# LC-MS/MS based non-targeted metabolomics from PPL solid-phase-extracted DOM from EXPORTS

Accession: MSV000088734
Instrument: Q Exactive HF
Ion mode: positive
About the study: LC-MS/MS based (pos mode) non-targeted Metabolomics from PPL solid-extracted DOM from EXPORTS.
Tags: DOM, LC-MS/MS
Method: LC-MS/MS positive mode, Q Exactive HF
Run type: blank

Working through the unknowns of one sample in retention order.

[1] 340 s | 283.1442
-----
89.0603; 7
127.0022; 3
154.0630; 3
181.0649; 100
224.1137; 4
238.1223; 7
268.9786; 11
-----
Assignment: Ion C17H19N2O2+, likely [M+H]+ of C17H18N2O2; structure open.
Annotated peaks: 181.0649: C13H9O+

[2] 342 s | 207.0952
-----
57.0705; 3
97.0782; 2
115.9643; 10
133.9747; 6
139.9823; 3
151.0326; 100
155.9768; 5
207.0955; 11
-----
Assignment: Ion C11H15N2S+, likely [M+H]+ of C11H14N2S; structure open.
Annotated peaks: 207.0955: C11H15N2S+ (precursor); 151.0326: C7H7N2S+ loss of C4H8
Candidates for C11H14N2S [M+H]+, with the chance of each: 2-butylsulfanyl-1H-benzimidazole, CCCCSc1nc2ccccc2[nH]1 29%; 2-(2-methylpropylsulfanyl)-1H-benzimidazole, CC(C)CSc1nc2ccccc2[nH]1 3%; something else 68%

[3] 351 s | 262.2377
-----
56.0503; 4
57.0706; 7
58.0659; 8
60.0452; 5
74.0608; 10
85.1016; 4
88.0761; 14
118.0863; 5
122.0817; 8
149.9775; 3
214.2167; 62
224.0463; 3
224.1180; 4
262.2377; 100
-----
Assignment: [M+H]+ of C14H31NO3; a weak lead is N,N-bis(2-hydroxyethyl)decan-1-amine oxide, CCCCCCCCCC[N+]([O-])(CCO)CCO or something close to it.
Annotated peaks: 262.2377: C14H32NO3+ (precursor); 214.2167: C13H28NO+ loss of CH4O2; 122.0817: C4H12NO3+; 118.0863: C5H12NO2+; 88.0761: C4H10NO+; 85.1016: C6H13+; 74.0608: C3H8NO+; 60.0452: C2H6NO+; 58.0659: C3H8N+; 57.0706: C4H9+; 56.0503: C3H6N+
Candidates for C14H31NO3 [M+H]+, with the chance of each: N,N-bis(2-hydroxyethyl)decan-1-amine oxide, CCCCCCCCCC[N+]([O-])(CCO)CCO 64%; something else 36%

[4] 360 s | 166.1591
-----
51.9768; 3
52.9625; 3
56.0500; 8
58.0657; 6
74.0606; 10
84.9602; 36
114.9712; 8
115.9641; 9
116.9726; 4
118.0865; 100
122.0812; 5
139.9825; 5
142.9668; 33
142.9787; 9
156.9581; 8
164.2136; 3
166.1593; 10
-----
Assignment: Best ion formula, uncertain: C11H20N+. A better scan would help confirm this. Much of the strong signal is not assigned to this ion.

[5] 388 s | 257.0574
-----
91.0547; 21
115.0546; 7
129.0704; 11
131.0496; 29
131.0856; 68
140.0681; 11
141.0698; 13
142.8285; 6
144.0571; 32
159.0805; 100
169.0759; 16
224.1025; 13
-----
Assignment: Best ion formula, uncertain: C11H14O5P+.
Annotated peaks: 159.0805: C11H11O+ loss of H3PO4; 144.0571: C10H8O+•; 141.0698: C11H9+; 131.0856: C10H11+; 131.0496: C9H7O+; 129.0704: C10H9+; 115.0546: C9H7+; 91.0547: C7H7+

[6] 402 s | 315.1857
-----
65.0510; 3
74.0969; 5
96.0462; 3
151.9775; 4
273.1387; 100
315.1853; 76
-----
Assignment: Ion C22H23N2+, likely [M+H]+ of C22H22N2; structure open.
Annotated peaks: 315.1853: C22H23N2+ (precursor); 273.1387: C19H17N2+ loss of C3H6; 74.0969: C4H12N+

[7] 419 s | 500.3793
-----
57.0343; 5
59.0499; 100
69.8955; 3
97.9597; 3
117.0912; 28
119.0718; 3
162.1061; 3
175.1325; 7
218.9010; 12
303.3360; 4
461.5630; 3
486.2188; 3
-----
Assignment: Tentatively PPG (8), CC(O)COC(C)COC(C)COC(C)COC(C)COC(C)COC(C)COC(C)CO (C24H50O9, [M+NH4]+). Likely class: Organooxygen compounds. A better scan would help confirm this.
Annotated peaks: 175.1325: C9H19O3+; 117.0912: C6H13O2+; 59.0499: C3H7O+; 57.0343: C3H5O+
Candidates for C24H50O9 [M+NH4]+, with the chance of each: PPG (8), CC(O)COC(C)COC(C)COC(C)COC(C)COC(C)COC(C)COC(C)CO 59%; CC(O)COC(C)COC(C)COC(C)COCC(C)OCC(C)OCC(C)OCC(C)O 6%; something else 35%

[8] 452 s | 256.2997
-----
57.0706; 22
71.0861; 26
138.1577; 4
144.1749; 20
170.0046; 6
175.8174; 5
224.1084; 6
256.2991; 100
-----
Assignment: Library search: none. Formula: undetermined. Low-mass fragments fit 144.1749 C9H22N+, 71.0861 C5H11+.

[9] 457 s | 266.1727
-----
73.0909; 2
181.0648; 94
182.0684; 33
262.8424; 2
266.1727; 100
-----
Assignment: The ion is C13H25NNaO3+. This ion alone may not settle the call. Much of the strong signal is not assigned to this ion.

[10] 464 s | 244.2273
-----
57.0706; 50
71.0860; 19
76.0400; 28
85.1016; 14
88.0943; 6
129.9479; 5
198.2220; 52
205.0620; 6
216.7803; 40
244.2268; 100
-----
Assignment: Likely 2-(dodecylamino)acetic acid, CCCCCCCCCCCCNCC(=O)O or a close isomer (C14H29NO2, [M+H]+).
Annotated peaks: 244.2268: C14H30NO2+ (precursor); 198.2220: C13H28N+ loss of CH2O2; 85.1016: C6H13+; 76.0400: C2H6NO2+; 71.0860: C5H11+; 57.0706: C4H9+
Candidates for C14H29NO2 [M+H]+, with the chance of each: 2-(dodecylamino)acetic acid, CCCCCCCCCCCCNCC(=O)O 79%; something else 21%

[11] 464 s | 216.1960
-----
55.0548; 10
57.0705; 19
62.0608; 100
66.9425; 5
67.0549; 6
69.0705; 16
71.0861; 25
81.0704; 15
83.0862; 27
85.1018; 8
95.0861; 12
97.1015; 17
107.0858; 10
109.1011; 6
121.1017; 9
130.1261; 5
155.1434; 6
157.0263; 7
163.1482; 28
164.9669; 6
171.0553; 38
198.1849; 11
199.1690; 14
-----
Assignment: Tentatively NAE 10:0, CCCCCCCCCC(=O)NCCO (C12H25NO2, [M+H]+). Likely class: Organonitrogen compounds.
Annotated peaks: 199.1690: C12H23O2+ loss of NH3; 198.1849: C12H24NO+ loss of H2O; 163.1482: C12H19+ loss of 2 H2O + NH3; 155.1434: C10H19O+ loss of C2H7NO; 121.1017: C9H13+ loss of C3H13NO2; 109.1011: C8H13+; 107.0858: C8H11+; 97.1015: C7H13+; 95.0861: C7H11+; 85.1018: C6H13+; 83.0862: C6H11+; 81.0704: C6H9+; 71.0861: C5H11+; 69.0705: C5H9+; 67.0549: C5H7+; 62.0608: C2H8NO+; 57.0705: C4H9+; 55.0548: C4H7+
Candidates for C12H25NO2 [M+H]+, with the chance of each: NAE 10:0, CCCCCCCCCC(=O)NCCO 59%; 1-(2-hydroxyethylamino)dec-1-en-2-ol, CCCCCCCCC(O)=CNCCO 3%; something else 38%

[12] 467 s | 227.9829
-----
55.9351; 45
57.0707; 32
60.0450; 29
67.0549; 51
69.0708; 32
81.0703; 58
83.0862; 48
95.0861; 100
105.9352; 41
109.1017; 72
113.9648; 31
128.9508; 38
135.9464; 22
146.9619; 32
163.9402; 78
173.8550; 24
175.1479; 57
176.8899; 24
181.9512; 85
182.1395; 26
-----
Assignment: Likely iron adduct ion: FeC6H8N2O4+.

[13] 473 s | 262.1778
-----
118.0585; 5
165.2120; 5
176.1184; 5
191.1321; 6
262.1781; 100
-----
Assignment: The ion is C14H25NNaO2+. This ion alone may not settle the call.

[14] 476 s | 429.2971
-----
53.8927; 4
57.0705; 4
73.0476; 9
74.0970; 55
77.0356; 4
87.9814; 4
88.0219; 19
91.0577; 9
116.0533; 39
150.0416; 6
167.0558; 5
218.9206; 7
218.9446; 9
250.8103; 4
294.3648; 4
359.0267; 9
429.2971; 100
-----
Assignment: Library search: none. Formula: undetermined. Low-mass fragments fit 74.0970 C4H12N+, 57.0705 C4H9+.

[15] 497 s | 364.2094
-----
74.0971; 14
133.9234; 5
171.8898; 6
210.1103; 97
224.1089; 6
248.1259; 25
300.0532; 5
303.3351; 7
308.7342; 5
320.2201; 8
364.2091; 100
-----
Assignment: Best ion formula, uncertain: C18H31NNaO5+.
Annotated peaks: 364.2091: C18H31NNaO5+ (precursor); 320.2201: C17H31NNaO3+ loss of CO2; 248.1259: C12H19NNaO3+; 210.1103: C9H17NNaO3+; 74.0971: C4H12N+
Candidates for C18H31NO5 [M+Na]+, with the chance of each: CC(OCC1CCCCO1)C(=O)NC1CCCCCCC1C(=O)O 14%; something else 86%

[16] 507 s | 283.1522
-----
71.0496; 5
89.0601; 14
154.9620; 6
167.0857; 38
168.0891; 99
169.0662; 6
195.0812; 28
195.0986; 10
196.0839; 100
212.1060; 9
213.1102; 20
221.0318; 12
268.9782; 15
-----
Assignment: The ion is C18H20NO2+. The selected precursor is its M+1 isotope peak.

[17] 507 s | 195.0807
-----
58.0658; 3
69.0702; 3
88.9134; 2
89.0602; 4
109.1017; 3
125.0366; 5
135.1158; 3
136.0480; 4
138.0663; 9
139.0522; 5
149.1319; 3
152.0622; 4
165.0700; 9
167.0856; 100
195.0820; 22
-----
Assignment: The ion is C14H11O+. A better scan would help confirm this.
Annotated peaks: 195.0820: C14H11O+ (precursor); 167.0856: C13H11+ loss of CO; 165.0700: C13H9+ loss of CH2O

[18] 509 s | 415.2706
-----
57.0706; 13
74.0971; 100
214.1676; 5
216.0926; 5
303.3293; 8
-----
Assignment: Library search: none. Tentative formulas, best first: C23H35N4O3+, score 0.08. Low-mass fragments fit 74.0971 C4H12N+.

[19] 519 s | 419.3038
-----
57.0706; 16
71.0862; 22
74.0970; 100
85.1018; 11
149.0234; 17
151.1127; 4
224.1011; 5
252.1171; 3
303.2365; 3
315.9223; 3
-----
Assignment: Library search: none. Tentative formulas, best first: C22H44ClN2O3+, score 0.09. Low-mass fragments fit 149.0234 C8H5O3+, 85.1018 C6H13+, 74.0970 C4H12N+, 71.0862 C5H11+. Possible markers: 149.0234 (phthalate).
